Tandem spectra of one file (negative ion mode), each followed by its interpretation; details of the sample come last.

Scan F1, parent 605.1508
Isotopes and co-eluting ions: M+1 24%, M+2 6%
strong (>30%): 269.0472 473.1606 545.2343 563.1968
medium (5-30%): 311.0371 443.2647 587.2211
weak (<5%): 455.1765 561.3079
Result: Ion formula probably C28H29O15-. A better scan would help confirm this. Some main peaks are unassigned, so the spectrum may be mixed. Observed at 63.4 min. Energy setting: 35.

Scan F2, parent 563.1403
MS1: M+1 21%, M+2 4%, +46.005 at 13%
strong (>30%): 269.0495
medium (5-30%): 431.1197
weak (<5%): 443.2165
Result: The ion is C26H27O14-. A better scan would help confirm this. Observed at 63.4 min. Energy setting: 35.

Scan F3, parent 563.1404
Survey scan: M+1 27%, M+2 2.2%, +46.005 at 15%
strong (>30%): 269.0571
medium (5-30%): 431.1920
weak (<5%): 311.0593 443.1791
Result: The ion is C26H27O14-. A better scan would help confirm this. Some main peaks are unassigned, so the spectrum may be mixed. Observed at 63.5 min. Energy setting: 35.

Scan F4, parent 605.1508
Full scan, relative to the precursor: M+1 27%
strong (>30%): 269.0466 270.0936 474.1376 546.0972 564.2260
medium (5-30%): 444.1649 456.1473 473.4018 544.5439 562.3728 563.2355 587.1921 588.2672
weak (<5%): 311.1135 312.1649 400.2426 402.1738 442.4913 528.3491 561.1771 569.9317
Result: Ion formula probably C28H29O15-. Observed at 63.5 min. Energy setting: 35.

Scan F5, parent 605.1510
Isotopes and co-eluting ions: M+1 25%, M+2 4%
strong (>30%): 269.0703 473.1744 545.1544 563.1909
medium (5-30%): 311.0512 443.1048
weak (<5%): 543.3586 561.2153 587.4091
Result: Ion formula probably C28H29O15-. A better scan would help confirm this. Some main peaks are unassigned, so the spectrum may be mixed. Observed at 63.5 min. Energy setting: 35.

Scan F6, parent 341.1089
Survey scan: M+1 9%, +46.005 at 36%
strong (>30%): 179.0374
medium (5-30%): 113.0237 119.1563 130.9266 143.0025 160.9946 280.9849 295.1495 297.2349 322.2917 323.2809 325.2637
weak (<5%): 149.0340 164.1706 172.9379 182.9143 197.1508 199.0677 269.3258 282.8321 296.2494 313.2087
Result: Ranked ion formulas (unconfirmed): C13H17N4O7-, score 0.11. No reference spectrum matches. Observed at 63.6 min. Energy setting: 35.

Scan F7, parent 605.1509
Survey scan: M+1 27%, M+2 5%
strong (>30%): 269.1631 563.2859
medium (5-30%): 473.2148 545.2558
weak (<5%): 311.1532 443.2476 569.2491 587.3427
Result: Ion formula probably C28H29O15-. A better scan would help confirm this. Some main peaks are unassigned, so the spectrum may be mixed. Observed at 63.9 min. Energy setting: 35.

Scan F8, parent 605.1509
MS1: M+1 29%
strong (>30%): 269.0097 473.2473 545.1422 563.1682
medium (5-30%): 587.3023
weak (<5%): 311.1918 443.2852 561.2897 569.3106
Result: Ion formula probably C28H29O15-. Some main peaks are unassigned, so the spectrum may be mixed. Observed at 64.0 min. Energy setting: 35.

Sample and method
Listed for the study as a whole: Petroselinum crispum, blank sample
MS platform: LTQ-FT (Thermo Fisher Scientific)
Sample metadata: treatment: greenhouse grown, 15N labeled; organism: Petroselinum crispum; cultivar: Paramount
Data set: LC-MS analysis of parsley
